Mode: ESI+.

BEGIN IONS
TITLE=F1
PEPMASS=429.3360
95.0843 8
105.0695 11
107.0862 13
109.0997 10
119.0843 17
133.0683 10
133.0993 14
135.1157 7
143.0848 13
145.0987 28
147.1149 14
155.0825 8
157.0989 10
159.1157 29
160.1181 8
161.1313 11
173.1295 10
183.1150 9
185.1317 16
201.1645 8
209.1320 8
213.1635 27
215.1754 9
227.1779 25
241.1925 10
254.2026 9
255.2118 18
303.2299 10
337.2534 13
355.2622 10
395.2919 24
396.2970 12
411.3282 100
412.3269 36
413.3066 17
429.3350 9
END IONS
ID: The ion is C28H45O3+. Class: Steroids and steroid derivatives. Elutes at 330 s.
Peak assignments: 95.0843 C7H11+; 105.0695 C8H9+; 109.0997 C8H13+; 119.0843 C9H11+; 133.0993 C10H13+; 135.1157 C10H15+; 143.0848 C11H11+; 145.0987 C11H13+; 147.1149 C11H15+; 157.0989 C12H13+; 159.1157 C12H15+; 161.1313 C12H17+; 183.1150 C14H15+; 185.1317 C14H17+; 209.1320 C16H17+; 213.1635 C16H21+; 227.1779 C17H23+; 241.1925 C18H25+ (loss of C10H20O3); 303.2299 C20H31O2+ (loss of C8H14O); 355.2622 C24H35O2+ (loss of C4H10O); 395.2919 C27H39O2+ (loss of CH6O); 429.3350 C28H45O3+ (precursor)

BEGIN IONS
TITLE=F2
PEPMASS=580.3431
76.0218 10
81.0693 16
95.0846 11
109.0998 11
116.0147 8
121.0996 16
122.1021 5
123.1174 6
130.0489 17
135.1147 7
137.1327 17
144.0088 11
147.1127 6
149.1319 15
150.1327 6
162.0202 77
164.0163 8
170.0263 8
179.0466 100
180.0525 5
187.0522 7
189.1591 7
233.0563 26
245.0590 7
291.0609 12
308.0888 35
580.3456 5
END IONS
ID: Tentatively CC(C)=CCCC(C)=CCCC(C)=CCCC(C)=CCSCC(NC(=O)CCC(N)C(=O)O)C(=O)NCC(=O)O or a related isomer (C30H49N3O6S, [M+H]+). Class: Carboxylic acids and derivatives. Elutes at 383 s.
Candidates for C30H49N3O6S [M+H]+, with the chance of each: CC(C)=CCCC(C)=CCCC(C)=CCCC(C)=CCSCC(NC(=O)CCC(N)C(=O)O)C(=O)NCC(=O)O, p=0.63; CC(C)=CCCC(C)=CCCC(C)=CCCC(C)=CCNC(CCC(=O)NC(CS)C(=O)NCC(=O)O)C(=O)O, p=0.09; something else, p=0.28
Peak assignments: 76.0218 C2H6NS+; 81.0693 C6H9+; 95.0846 C7H11+; 109.0998 C8H13+; 116.0147 C4H6NOS+; 121.0996 C9H13+; 130.0489 C5H8NO3+; 135.1147 C10H15+; 147.1127 C6H15N2O2+; 149.1319 C11H17+; 162.0202 C5H8NO3S+; 170.0263 C7H8NO2S+; 189.1591 C9H21N2O2+

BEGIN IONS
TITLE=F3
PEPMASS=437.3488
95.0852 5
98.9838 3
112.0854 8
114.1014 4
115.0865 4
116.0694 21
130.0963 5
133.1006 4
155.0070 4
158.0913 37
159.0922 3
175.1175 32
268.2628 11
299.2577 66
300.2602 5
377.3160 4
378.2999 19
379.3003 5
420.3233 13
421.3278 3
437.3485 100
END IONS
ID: A weak lead: FA 18:2 amide of arginine, C24H44N4O3, [M+H]+. Elutes at 369 s.
Peak assignments: 95.0852 C7H11+; 112.0854 C5H10N3+; 114.1014 C5H12N3+; 115.0865 C5H11N2O+; 116.0694 C5H10NO2+; 130.0963 C5H12N3O+; 133.1006 C10H13+; 158.0913 C6H12N3O2+; 175.1175 C6H15N4O2+; 268.2628 C17H34NO+ (loss of C7H11N3O2); 377.3160 C23H41N2O2+ (loss of CH4N2O); 378.2999 C23H40NO3+ (loss of CH5N3); 437.3485 C24H45N4O3+ (precursor)

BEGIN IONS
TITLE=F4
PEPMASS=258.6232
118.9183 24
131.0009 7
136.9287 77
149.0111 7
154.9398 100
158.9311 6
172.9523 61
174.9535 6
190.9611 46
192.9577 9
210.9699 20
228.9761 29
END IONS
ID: Reads as inorganic or metal-containing ion. Elutes at 375 s.

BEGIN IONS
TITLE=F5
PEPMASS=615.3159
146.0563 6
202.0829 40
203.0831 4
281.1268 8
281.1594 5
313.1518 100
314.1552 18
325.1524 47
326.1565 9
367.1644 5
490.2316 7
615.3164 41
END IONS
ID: Likely Urobilinogen, CCC1=C(C)C(Cc2[nH]c(Cc3[nH]c(CC4NC(=O)C(C)=C4CC)c(C)c3CCC(=O)O)c(CCC(=O)O)c2C)NC1=O (C33H44N4O6, [M+Na]+). Class: Tetrapyrroles and derivatives. Elutes at 319 s.
Candidates for C33H44N4O6 [M+Na]+, with the chance of each: Urobilinogen, CCC1=C(C)C(Cc2[nH]c(Cc3[nH]c(CC4NC(=O)C(C)=C4CC)c(C)c3CCC(=O)O)c(CCC(=O)O)c2C)NC1=O, p=0.71; CCC1=C(C)C(Cc2[nH]c(Cc3[nH]c(CC4NC(=O)C(CC)=C4C)c(C)c3CCC(=O)O)c(CCC(=O)O)c2C)NC1=O, p=0.08; something else, p=0.21
Peak assignments: 146.0563 C7H9NNaO+; 615.3164 C33H44N4NaO6+ (precursor)

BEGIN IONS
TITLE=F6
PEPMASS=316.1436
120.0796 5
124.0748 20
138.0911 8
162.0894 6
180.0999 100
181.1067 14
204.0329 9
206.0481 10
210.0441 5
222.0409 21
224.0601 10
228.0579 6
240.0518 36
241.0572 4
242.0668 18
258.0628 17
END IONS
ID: Probably not a sample metabolite as such: calcium adduct ion, CaC13H26NO5+. Elutes at 324 s.

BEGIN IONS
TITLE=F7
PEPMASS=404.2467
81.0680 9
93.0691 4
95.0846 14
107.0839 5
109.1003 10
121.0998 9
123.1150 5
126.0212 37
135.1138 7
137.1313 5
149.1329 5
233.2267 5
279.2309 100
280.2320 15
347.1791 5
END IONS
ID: A weak lead: FA 18:2;O amide of taurine, C20H37NO5S, [M+H]+. A better scan would help confirm this. Elutes at 349 s.
Peak assignments: 81.0680 C6H9+; 93.0691 C7H9+; 95.0846 C7H11+; 107.0839 C8H11+; 109.1003 C8H13+; 121.0998 C9H13+; 123.1150 C9H15+; 126.0212 C2H8NO3S+; 137.1313 C10H17+; 279.2309 C18H31O2+ (loss of C2H7NO3S)

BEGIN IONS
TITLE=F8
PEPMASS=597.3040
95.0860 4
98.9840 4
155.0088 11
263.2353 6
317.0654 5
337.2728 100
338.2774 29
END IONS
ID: A weak lead: LPI 18:2, C27H49O12P, [M+H]+. Elutes at 366 s.
Peak assignments: 95.0860 C7H11+; 98.9840 H4O4P+; 155.0088 C3H8O5P+; 263.2353 C18H31O+; 317.0654 C16H13O7+; 337.2728 C21H37O3+

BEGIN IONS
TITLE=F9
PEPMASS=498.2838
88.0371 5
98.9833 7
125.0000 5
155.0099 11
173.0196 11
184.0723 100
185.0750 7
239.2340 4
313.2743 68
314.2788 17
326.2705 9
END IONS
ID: A weak lead: LPS 16:0, C22H44NO9P, [M+H]+. Elutes at 383 s.
Peak assignments: 98.9833 H4O4P+; 125.0000 C2H6O4P+; 155.0099 C3H8O5P+; 173.0196 C3H10O6P+; 184.0723 C5H15NO4P+; 239.2340 C16H31O+

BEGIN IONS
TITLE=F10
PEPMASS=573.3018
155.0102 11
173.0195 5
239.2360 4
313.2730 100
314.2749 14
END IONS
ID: Probably LPI 16:0, C25H49O12P, as [M+H]+. Elutes at 378 s.
Peak assignments: 173.0195 C3H10O6P+; 239.2360 C16H31O+; 313.2730 C19H37O3+

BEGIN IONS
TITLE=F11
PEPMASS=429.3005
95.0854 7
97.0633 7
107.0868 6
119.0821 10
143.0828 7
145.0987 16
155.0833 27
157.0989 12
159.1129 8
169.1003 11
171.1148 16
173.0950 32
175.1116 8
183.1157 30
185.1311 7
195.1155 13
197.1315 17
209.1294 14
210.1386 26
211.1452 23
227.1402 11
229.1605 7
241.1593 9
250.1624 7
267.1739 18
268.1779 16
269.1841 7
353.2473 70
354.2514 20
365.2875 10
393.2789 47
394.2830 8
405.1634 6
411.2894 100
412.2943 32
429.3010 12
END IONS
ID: The ion is C27H41O4+. Class: Steroids and steroid derivatives. Elutes at 381 s.
Peak assignments: 95.0854 C7H11+; 97.0633 C6H9O+; 145.0987 C11H13+; 155.0833 C12H11+; 157.0989 C12H13+; 169.1003 C13H13+; 171.1148 C13H15+; 173.0950 C12H13O+; 175.1116 C12H15O+; 183.1157 C14H15+; 185.1311 C14H17+; 195.1155 C15H15+; 197.1315 C15H17+; 209.1294 C16H17+; 211.1452 C16H19+; 227.1402 C16H19O+; 267.1739 C19H23O+ (loss of C8H18O3); 353.2473 C24H33O2+ (loss of C3H8O2); 429.3010 C27H41O4+ (precursor)

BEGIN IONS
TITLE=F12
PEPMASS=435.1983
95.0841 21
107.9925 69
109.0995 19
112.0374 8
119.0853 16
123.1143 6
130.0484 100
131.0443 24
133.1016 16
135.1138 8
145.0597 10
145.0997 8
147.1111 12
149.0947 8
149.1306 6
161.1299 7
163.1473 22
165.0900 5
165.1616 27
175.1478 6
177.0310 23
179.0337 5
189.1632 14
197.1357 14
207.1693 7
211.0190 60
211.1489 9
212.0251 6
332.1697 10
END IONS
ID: Small ions: 163.1473 C12H19+, 147.1111 C6H15N2O2+, 145.0997 C11H13+, 130.0484 C5H8NO3+, 119.0853 C9H11+. Ranked ion formulas (unconfirmed): C19H27N6O6+, score 0.09. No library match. Elutes at 318 s.

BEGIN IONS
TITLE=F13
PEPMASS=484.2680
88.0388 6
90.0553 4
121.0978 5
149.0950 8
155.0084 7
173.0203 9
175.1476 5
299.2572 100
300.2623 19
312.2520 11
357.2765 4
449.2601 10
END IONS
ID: Probably LPS 15:0, C21H42NO9P, as [M+H]+. Elutes at 358 s.
Peak assignments: 88.0388 C3H6NO2+; 90.0553 C3H8NO2+; 149.0950 C10H13O+; 155.0084 C3H8O5P+; 173.0203 C3H10O6P+; 175.1476 C13H19+; 299.2572 C18H35O3+ (loss of C3H8NO6P); 312.2520 C18H34NO3+ (loss of C3H9O6P)

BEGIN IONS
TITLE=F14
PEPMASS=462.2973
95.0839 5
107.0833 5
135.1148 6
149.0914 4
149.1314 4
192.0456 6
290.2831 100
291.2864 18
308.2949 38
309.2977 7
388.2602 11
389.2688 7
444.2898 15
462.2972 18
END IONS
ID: Probably LPE O-18:3, C23H44NO6P, as [M+H]+. Elutes at 384 s.
Peak assignments: 95.0839 C7H11+; 107.0833 C8H11+; 135.1148 C10H15+; 149.1314 C11H17+; 290.2831 C20H36N+ (loss of C3H9O6P); 388.2602 C20H39NO4P+ (loss of C3H6O2); 462.2972 C23H45NO6P+ (precursor)

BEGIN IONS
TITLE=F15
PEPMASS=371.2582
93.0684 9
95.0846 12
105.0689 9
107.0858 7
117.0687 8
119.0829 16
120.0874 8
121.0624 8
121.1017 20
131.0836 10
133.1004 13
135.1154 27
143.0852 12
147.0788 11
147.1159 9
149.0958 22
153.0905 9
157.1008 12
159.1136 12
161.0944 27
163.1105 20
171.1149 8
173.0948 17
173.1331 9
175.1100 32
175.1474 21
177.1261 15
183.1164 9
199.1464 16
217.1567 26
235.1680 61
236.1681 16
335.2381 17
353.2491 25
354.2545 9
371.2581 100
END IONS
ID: Likely 3-oxochola-4,6-dien-24-oate, CC(CCC(=O)O)C1CCC2C3C=CC4=CC(=O)CCC4(C)C3CCC12C (C24H34O3, [M+H]+). Class: Steroids and steroid derivatives. Elutes at 384 s.
Candidates for C24H34O3 [M+H]+, with the chance of each: 3-oxochola-4,6-dien-24-oate, CC(CCC(=O)O)C1CCC2C3C=CC4=CC(=O)CCC4(C)C3CCC12C, p=0.85; C=CCC1CC2=CC(=O)CCC2(C)C2CCC3(C)C(CC(=O)O)CCC3C12, p=0.03; something else, p=0.12
Peak assignments: 93.0684 C7H9+; 95.0846 C7H11+; 105.0689 C8H9+; 107.0858 C8H11+; 117.0687 C9H9+; 131.0836 C10H11+; 133.1004 C10H13+; 135.1154 C10H15+; 143.0852 C11H11+; 147.0788 C10H11O+; 147.1159 C11H15+; 149.0958 C10H13O+; 153.0905 C9H13O2+; 157.1008 C12H13+; 161.0944 C11H13O+; 163.1105 C11H15O+; 171.1149 C13H15+; 173.0948 C12H13O+ (loss of C12H22O2); 175.1100 C12H15O+ (loss of C12H20O2); 175.1474 C13H19+ (loss of C11H16O3); 177.1261 C12H17O+ (loss of C12H18O2); 183.1164 C14H15+ (loss of C10H20O3); 199.1464 C15H19+ (loss of C9H16O3); 217.1567 C15H21O+ (loss of C9H14O2); 235.1680 C15H23O2+ (loss of C9H12O); 371.2581 C24H35O3+ (precursor)

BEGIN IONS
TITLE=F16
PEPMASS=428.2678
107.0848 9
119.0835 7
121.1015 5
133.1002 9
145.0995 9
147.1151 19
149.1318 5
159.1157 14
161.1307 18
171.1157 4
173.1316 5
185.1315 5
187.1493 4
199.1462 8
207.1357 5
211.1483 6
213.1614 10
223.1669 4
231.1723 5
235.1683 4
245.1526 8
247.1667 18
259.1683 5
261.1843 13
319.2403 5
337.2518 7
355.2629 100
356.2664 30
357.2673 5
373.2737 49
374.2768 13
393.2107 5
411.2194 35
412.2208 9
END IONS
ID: Small ions: 173.1316 C13H17+, 159.1157 C12H15+, 133.1002 C10H13+, 121.1015 C9H13+, 107.0848 C8H11+. Formula: undetermined. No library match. Elutes at 311 s.

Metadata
Organism: Mus musculus
Instrument: impact
This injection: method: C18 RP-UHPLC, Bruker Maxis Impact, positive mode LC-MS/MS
